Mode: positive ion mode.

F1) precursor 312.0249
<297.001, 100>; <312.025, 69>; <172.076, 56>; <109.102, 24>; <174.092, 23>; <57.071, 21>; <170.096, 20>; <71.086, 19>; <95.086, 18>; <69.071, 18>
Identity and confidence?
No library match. Ranked ion formulas (unconfirmed): C17H11ClNOS+ (score 0.33, explains 57%). Fragments with one fitting formula: 109.102 C8H13+, 95.086 C7H11+, 71.086 C5H11+, 69.071 C5H9+, 57.071 C4H9+. Elutes at 36.4 min.

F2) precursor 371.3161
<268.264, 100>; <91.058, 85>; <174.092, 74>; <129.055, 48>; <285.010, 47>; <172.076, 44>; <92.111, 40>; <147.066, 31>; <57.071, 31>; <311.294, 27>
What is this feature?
Ion C22H43O4+, likely [M+H]+ of C22H42O4; structure open. Much of the strong signal is not assigned to this ion. Elutes at 36.4 min.

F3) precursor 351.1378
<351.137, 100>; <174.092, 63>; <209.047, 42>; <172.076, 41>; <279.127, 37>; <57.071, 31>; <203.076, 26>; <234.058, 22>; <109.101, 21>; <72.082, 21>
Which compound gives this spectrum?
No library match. No formula scored well. Fragments with one fitting formula: 109.101 C8H13+, 72.082 C4H10N+, 57.071 C4H9+. Elutes at 36.4 min.

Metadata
Source given for the study: environmental samples
Run details: material: fracking fluid; method: amino acid targeted analysis
Project: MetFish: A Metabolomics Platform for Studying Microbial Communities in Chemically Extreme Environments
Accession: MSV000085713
